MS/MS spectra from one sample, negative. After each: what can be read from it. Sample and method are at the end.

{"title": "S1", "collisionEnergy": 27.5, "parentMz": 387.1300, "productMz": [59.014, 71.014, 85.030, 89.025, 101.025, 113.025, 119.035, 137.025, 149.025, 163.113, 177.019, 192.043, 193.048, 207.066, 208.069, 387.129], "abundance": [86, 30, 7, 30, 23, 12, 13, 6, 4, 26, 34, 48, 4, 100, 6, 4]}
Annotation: Tentatively COc1cc(C(=O)CCOC2OC(CO)C(O)C(O)C2O)cc(OC)c1O or a related isomer (C17H24O10, [M-H]-). (p = 0.51).
Possible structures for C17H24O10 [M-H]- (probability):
COc1cc(C(=O)CCOC2OC(CO)C(O)C(O)C2O)cc(OC)c1O: 0.20
not listed: 0.80

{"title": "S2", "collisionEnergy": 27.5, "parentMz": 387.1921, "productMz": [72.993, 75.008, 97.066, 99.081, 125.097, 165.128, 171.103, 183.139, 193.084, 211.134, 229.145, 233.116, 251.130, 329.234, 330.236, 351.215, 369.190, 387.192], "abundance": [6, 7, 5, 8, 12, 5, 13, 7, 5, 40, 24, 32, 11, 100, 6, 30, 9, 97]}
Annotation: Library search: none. No formula scored well. Precursor loses HCl to 351.215. Low-mass fragments fit 171.103 C9H15O3-, 165.128 C11H17O-, 125.097 C8H13O-, 99.081 C6H11O-, 75.008 C2H3O3-, 72.993 C2HO3-.

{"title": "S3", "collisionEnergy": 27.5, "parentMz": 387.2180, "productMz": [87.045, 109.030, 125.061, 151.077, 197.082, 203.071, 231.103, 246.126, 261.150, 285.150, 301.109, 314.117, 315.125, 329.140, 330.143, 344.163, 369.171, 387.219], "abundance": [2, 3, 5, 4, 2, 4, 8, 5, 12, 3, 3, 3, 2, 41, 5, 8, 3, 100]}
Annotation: Main product ions: 329.140 C19H21O5-, 261.150 C16H21O3-, 231.103 C14H15O3-. Best ion formula, uncertain: C23H31O5-. (p = 0.81).

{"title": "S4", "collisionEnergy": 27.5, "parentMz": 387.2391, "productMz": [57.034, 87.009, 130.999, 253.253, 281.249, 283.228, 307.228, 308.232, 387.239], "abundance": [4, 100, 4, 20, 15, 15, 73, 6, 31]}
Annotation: Fragment formulas: 307.228 C19H31O3-, 253.253 C17H33O-, 87.009 C3H3O3-. Tentatively 2-hydroxyheptadecane-1,2,3-tricarboxylic acid, CCCCCCCCCCCCCCC(C(=O)O)C(O)(CC(=O)O)C(=O)O or a related isomer (C20H36O7, [M-H]-). Class: Carboxylic acids and derivatives. (p = 0.64).
Possible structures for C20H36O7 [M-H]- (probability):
2-hydroxyheptadecane-1,2,3-tricarboxylic acid, CCCCCCCCCCCCCCC(C(=O)O)C(O)(CC(=O)O)C(=O)O: 0.64
not listed: 0.36

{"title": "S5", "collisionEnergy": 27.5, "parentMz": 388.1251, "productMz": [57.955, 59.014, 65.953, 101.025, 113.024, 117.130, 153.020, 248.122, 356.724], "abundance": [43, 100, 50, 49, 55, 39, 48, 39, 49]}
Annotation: Best ion formula, uncertain: C16H22NO10-. (p = 0.73).

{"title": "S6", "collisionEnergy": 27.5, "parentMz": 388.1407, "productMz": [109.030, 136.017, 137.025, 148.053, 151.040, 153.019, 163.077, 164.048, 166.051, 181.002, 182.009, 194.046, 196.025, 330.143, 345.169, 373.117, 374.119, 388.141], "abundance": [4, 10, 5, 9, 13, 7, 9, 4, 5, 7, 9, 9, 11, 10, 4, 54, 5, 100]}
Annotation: Best ion formula, uncertain: C20H22NO7-. (p = 0.81).

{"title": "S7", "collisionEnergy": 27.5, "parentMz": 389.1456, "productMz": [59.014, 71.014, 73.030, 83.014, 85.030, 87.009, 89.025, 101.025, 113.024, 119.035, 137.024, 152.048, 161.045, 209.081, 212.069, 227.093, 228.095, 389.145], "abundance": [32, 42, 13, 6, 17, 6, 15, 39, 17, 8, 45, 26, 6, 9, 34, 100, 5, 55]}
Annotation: Tentatively COc1cc(CC(O)COC2OC(CO)C(O)C(O)C2O)cc(OC)c1O or a related isomer (C17H26O10, [M-H]-). Class: Fatty Acyls. (p = 0.51).
Possible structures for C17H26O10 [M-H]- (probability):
COc1cc(CC(O)COC2OC(CO)C(O)C(O)C2O)cc(OC)c1O: 0.22
Todatriol glucoside, COc1cc(CC(O)COC2OC(CO)C(O)C(O)C2O)cc(O)c1OC: 0.07
not listed: 0.71

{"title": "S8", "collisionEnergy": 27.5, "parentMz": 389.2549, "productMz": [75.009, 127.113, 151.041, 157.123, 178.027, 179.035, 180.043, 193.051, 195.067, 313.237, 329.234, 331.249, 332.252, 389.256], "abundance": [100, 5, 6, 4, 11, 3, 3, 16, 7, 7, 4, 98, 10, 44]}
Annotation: Best ion formula, uncertain: C20H37O7-. (p = 0.87).

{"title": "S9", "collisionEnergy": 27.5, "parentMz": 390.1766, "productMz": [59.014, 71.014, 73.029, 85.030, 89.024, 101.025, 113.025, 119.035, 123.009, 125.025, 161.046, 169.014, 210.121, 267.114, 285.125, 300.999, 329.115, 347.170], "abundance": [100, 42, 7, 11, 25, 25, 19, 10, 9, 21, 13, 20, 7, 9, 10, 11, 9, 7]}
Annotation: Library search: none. Formula candidates: C17H28NO9- (score 0.88, explains 77%). Low-mass fragments fit 125.025 C6H5O3-, 113.025 C5H5O3-, 101.025 C4H5O3-, 89.024 C3H5O3-, 85.030 C4H5O2-, 73.029 C3H5O2-, 71.014 C3H3O2-, 59.014 C2H3O2-.

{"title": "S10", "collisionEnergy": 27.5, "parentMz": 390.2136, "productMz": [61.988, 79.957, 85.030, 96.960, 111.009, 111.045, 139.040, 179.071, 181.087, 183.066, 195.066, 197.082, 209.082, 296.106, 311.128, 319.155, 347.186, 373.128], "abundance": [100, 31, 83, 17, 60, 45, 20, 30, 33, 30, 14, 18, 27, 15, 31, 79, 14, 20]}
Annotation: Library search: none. Formula candidates: C18H32NO8- (score 0.87, explains 72%). Low-mass fragments fit 139.040 C7H7O3-, 111.045 C6H7O2-, 111.009 C5H3O3-, 85.030 C4H5O2-.

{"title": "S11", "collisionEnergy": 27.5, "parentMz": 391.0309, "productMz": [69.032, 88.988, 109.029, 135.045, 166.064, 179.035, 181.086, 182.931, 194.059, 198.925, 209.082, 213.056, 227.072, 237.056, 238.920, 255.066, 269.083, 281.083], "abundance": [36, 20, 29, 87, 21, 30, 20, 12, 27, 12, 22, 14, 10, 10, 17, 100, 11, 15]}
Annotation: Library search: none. No formula scored well. Low-mass fragments fit 109.029 C6H5O2-.

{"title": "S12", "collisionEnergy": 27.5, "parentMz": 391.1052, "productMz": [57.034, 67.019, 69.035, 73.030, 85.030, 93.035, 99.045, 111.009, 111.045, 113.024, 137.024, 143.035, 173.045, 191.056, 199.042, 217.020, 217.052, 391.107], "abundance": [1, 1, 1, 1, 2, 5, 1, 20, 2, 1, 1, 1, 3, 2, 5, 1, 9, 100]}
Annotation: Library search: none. No formula scored well. Low-mass fragments fit 113.024 C5H5O3-, 111.045 C6H7O2-, 111.009 C5H3O3-, 99.045 C5H7O2-, 93.035 C6H5O-, 85.030 C4H5O2-, 69.035 C4H5O-, 67.019 C4H3O-.

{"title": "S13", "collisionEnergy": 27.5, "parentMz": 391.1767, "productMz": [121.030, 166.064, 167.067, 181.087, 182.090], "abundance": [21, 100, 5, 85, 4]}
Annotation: Fragment formulas: 181.087 C10H13O3-, 121.030 C7H5O2-. Best ion formula, uncertain: C21H27O7-. (p = 0.87).

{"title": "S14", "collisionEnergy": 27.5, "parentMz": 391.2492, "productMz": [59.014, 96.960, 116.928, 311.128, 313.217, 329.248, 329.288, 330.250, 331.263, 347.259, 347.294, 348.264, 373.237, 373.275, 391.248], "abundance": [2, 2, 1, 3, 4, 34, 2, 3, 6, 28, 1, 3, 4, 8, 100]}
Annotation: Likely formula C23H36O5 ([M-H]-, ion C23H35O5-). (p = 0.72).

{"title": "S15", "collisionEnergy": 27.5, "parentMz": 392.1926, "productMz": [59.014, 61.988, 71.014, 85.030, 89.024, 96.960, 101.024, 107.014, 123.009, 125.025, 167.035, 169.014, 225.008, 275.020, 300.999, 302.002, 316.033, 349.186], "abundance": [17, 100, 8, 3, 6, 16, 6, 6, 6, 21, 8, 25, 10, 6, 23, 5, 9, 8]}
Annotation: Best ion formula, uncertain: C17H30NO9-. (p = 0.61).

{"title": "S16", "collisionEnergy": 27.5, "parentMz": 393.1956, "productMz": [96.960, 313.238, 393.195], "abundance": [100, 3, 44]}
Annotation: Best ion formula, uncertain: C18H33O7S-. (p = 0.53).

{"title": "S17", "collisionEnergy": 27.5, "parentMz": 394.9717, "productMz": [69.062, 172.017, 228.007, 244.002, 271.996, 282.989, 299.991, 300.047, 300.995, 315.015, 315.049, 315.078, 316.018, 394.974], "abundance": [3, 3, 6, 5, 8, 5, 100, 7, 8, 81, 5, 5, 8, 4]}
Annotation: Tentatively COc1c(O)cc2c(=O)oc3c(O)c(OS(=O)(=O)O)cc4c(=O)oc1c2c34 or a related isomer (C15H8O11S, [M-H]-). Class: Tannins. (p = 0.51).
Possible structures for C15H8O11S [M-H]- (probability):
COc1c(O)cc2c(=O)oc3c(O)c(OS(=O)(=O)O)cc4c(=O)oc1c2c34: 0.04
COc1cc(=O)c2oc(O)c3c(O)cc(=O)c4oc(OS(=O)(=O)O)c1c2c34: 0.04
COc1cc2c(=O)oc3c(O)c(OS(=O)(=O)O)cc4c(=O)oc(c1O)c2c34 (in silico): 0.04
not listed: 0.88

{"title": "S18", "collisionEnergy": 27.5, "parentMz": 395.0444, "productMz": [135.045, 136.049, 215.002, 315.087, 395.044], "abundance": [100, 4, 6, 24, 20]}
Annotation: Best ion formula, uncertain: C17H15O9S-. (p = 0.52).

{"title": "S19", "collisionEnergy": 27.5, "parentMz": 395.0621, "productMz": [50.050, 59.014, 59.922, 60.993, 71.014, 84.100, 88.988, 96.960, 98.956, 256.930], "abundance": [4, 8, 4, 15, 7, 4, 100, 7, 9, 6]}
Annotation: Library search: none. Formula candidates: C17H15O11- (score 0.91, explains 58%). If right, neutral C17H16O11, [M-H]-. If C17H15O11-: fragment formulas: 88.988 C2HO4-, 60.993 CHO3-, 59.014 C2H3O2-.

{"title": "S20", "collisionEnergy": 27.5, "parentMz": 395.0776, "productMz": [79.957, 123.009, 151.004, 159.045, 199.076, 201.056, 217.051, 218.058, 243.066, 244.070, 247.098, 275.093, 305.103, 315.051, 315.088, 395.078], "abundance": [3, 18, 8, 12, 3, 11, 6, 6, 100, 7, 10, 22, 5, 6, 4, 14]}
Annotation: Peaks explained: 243.066 C14H11O4-, 159.045 C10H7O2-. Best ion formula, uncertain: C21H15O8-. (p = 0.58).

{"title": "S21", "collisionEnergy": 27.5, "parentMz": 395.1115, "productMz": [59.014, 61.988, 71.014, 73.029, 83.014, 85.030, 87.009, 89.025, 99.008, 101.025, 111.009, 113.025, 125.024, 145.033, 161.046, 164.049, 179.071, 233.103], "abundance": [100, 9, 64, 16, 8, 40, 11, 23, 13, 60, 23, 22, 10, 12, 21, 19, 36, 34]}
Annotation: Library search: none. No formula scored well. Low-mass fragments fit 161.046 C6H9O5-, 113.025 C5H5O3-, 111.009 C5H3O3-, 101.025 C4H5O3-, 89.025 C3H5O3-, 85.030 C4H5O2-, 71.014 C3H3O2-, 59.014 C2H3O2-.

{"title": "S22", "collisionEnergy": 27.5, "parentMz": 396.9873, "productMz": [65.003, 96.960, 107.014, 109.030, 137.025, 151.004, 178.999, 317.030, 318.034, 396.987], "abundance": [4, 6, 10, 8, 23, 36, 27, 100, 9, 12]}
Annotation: Tentatively O=c1c(O)c(-c2cc(O)c(O)c(OS(=O)(=O)O)c2)oc2cc(O)cc(O)c12 or a related isomer (C15H10O11S, [M-H]-). Class: Flavonoids. (p = 0.52).
Possible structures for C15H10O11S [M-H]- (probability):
O=c1c(O)c(-c2cc(O)c(O)c(OS(=O)(=O)O)c2)oc2cc(O)cc(O)c12: 0.36
O=c1c(OS(=O)(=O)O)c(-c2cc(O)c(O)c(O)c2)oc2cc(O)cc(O)c12: 0.05
not listed: 0.59

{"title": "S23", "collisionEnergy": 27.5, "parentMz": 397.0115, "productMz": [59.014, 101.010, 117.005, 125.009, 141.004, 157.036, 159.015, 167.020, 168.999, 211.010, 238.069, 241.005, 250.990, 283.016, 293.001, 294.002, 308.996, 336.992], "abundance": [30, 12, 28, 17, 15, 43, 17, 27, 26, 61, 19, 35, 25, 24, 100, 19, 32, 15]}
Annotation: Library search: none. No formula scored well. Precursor loses C2H4O2 to 336.992. Low-mass fragments fit 59.014 C2H3O2-.

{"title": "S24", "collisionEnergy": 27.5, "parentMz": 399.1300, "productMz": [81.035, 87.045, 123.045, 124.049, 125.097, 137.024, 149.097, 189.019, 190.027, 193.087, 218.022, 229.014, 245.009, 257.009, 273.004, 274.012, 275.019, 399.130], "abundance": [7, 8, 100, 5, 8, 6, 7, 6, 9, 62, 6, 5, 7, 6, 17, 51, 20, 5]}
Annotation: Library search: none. No formula scored well. Low-mass fragments fit 125.097 C8H13O-, 123.045 C7H7O2-, 87.045 C4H7O2-, 81.035 C5H5O-.

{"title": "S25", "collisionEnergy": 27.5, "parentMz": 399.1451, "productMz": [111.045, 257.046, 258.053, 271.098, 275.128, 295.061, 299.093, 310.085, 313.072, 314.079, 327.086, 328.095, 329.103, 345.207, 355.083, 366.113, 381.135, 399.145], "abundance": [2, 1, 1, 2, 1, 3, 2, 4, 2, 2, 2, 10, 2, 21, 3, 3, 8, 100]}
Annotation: Likely formula C22H24O7 ([M-H]-, ion C22H23O7-). (p = 0.99).
Possible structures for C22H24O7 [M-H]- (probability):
Cc1c(O)c(C(=O)C(C)C)c(O)c2c1oc1c(C)c(O)c(C(=O)C(C)C)c(O)c12: 0.31
Cc1c(O)c(C(=O)C(C)C)c2oc3c(C(=O)C(C)C)c(O)c(C)c(O)c3c2c1O: 0.05
CC1=C(O)C(=O)C(c2c(C=O)c(O)c(O)c3c2C(C(C)C)CCC3C)=C(O)C1=O: 0.04
not listed: 0.60

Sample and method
Study organism: Callistemon rigidus
Instrument: Q Exactive
Project: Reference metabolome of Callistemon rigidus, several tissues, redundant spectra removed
